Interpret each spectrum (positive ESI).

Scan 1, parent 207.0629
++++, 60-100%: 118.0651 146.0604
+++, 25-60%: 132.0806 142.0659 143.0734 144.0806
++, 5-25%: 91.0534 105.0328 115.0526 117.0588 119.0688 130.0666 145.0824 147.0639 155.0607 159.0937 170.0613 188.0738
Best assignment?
Low-mass fragments fit 142.0659 C10H8N+. Retention 0.9 min.

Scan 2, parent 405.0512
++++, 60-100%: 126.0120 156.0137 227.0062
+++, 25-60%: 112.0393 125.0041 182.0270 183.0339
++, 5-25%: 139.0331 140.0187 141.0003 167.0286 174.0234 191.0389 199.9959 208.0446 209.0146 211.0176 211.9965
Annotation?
Low-mass fragments fit 112.0393 C5H6NO2+. Formula candidates: C16H13N4O7S+, score 0.13. Retention 2.9 min.

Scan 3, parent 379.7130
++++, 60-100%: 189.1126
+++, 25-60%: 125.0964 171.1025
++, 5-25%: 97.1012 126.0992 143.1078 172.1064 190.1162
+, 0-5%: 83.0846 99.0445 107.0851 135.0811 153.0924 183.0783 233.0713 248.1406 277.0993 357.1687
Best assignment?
Low-mass fragments fit 143.1078 C8H15O2+, 97.1012 C7H13+. Retention 3.5 min.

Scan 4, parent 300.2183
++++, 60-100%: 149.0604 [C9H9O2+]
+++, 25-60%: 85.0281 [C4H5O2+] 105.0344 [C7H5O+]
++, 5-25%: 81.0709 [C6H9+] 83.0860 [C6H11+] 95.0888 105.0683 109.0660 [C7H9O+] 121.1024 [C9H13+] 123.0798 [C8H11O+] 131.0877 133.1014 [C10H13+] 135.0791 139.0726 145.1028 150.0636 160.1200 241.1432 [C13H21O4+ (loss of C3H9N)]
Identity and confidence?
Ion formula C16H30NO4+; adduct and structure open. A better scan would help confirm this. (p = 0.92). Retention 4.1 min.

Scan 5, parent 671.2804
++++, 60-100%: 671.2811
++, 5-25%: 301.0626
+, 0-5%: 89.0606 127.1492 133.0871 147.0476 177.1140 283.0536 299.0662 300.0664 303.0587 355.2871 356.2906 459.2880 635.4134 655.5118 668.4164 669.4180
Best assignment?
Low-mass fragments fit 127.1492 C9H19+, 89.0606 C4H9O2+. Often a marker: 89.0606 (polyethylene glycol unit); isomers are possible. Retention 7.6 min.

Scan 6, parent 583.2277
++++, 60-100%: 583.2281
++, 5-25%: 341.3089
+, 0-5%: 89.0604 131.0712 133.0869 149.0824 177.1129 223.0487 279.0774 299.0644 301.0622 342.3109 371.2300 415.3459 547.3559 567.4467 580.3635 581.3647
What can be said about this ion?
Low-mass fragments fit 89.0604 C4H9O2+. Often a marker: 89.0604 (polyethylene glycol unit); isomers are possible. Retention 7.6 min.

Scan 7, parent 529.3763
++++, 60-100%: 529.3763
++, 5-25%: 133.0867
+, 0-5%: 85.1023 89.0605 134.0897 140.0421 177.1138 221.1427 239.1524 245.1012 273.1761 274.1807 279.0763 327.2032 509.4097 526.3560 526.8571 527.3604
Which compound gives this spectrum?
Low-mass fragments fit 133.0867 C6H13O3+, 89.0605 C4H9O2+, 85.1023 C6H13+. Often a marker: 133.0867 (polyethylene glycol unit), 89.0605 (polyethylene glycol unit); isomers are possible. Retention 7.7 min.

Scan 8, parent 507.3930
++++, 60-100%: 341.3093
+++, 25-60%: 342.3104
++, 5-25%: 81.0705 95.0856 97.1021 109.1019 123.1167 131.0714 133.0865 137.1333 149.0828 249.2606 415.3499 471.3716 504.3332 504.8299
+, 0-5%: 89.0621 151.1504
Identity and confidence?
Low-mass fragments fit 137.1333 C10H17+, 123.1167 C9H15+, 109.1019 C8H13+, 97.1021 C7H13+, 95.0856 C7H11+, 81.0705 C6H9+. Formula candidates: C28H51N4O4+, score 0.17. Retention 7.8 min.

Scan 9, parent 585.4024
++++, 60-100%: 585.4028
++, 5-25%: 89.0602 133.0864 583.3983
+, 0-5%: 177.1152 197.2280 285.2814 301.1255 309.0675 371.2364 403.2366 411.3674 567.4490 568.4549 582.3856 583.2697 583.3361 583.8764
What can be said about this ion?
Low-mass fragments fit 89.0602 C4H9O2+. Often a marker: 89.0602 (polyethylene glycol unit); isomers are possible. Retention 8.0 min.

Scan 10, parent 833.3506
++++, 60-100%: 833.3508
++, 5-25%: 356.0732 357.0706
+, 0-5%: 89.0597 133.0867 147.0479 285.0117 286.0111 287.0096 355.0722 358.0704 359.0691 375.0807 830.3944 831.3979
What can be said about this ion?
Low-mass fragments fit 133.0867 C6H13O3+, 89.0597 C4H9O2+. Retention 8.3 min.

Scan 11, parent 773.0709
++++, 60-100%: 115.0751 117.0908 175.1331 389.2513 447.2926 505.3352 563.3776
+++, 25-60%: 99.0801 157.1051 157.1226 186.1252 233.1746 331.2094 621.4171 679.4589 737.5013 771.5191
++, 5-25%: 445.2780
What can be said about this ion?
Unassigned. Retention 9.7 min.

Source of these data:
Organism: Homo sapiens
MS platform: maXis
Study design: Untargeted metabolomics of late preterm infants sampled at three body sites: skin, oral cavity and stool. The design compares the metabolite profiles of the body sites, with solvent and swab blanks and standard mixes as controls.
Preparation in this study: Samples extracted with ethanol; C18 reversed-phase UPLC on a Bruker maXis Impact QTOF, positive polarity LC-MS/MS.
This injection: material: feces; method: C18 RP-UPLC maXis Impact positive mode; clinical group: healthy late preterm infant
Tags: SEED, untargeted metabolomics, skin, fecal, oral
